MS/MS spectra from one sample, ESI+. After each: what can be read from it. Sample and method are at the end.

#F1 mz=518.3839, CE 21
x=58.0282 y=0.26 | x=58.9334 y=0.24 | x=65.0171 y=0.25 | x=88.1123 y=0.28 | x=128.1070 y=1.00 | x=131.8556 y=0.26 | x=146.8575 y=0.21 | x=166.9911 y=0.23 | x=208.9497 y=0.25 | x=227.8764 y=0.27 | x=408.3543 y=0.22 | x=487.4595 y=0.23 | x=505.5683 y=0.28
Tentative composition C31H52NO5+. Much of the strong signal is not assigned to this ion. Eluted at 14.7 min.

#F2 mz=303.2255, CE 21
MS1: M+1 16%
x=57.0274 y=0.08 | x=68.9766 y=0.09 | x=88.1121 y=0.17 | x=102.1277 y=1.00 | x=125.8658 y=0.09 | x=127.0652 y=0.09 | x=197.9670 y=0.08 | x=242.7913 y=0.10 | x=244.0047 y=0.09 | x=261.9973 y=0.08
Not annotated. Eluted at 14.7 min.

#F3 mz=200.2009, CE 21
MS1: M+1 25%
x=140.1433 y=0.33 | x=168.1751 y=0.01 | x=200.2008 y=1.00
C12H26NO+; most likely C12H25NO as [M+H]+. No structure assigned. Eluted at 14.7 min.

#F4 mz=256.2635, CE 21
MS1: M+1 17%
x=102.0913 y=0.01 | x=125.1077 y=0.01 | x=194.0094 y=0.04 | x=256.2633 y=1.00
Ion formula C16H34NO+; adduct and structure open. May be an in-source fragment. Eluted at 14.7 min.

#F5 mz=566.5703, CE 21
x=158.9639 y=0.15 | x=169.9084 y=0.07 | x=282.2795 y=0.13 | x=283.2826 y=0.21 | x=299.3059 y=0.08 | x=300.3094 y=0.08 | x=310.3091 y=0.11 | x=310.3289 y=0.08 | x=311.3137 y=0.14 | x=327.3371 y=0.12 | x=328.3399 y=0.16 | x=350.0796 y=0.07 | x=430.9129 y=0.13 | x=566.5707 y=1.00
Ion formula C36H73N2O2+; adduct and structure open. The selected precursor is its M+1 isotope peak. The spectrum may be mixed. Eluted at 14.7 min.

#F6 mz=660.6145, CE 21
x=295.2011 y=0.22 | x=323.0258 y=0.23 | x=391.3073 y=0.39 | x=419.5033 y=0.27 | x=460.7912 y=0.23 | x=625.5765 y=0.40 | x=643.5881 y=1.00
Likely inorganic or metal-containing ion. Eluted at 14.7 min.

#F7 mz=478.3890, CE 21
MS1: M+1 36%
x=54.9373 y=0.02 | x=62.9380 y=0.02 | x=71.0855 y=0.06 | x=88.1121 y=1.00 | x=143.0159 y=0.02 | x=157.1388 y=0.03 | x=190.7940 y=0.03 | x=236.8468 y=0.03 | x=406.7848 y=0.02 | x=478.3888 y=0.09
Tentative composition C29H52NO4+. Class: Steroids and steroid derivatives. Eluted at 14.7 min.

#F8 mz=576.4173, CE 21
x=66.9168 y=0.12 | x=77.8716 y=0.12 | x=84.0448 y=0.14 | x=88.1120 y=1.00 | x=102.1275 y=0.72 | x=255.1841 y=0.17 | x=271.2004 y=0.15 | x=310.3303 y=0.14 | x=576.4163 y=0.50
Not annotated. Eluted at 14.7 min.

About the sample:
Source: Homo sapiens; human cytomegalovirus
Mass spectrometer: Thermo Orbitrap Exploris 240
Material: cultured primary fibroblast cells
Method: positive mode, reversed phase C18
Time: 72 hours post infection
Treatment: HCMV infection with vehicle (water)
Strain: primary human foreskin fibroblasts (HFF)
Sample: dna synthesis inhibtor: H20 Time
Dataset: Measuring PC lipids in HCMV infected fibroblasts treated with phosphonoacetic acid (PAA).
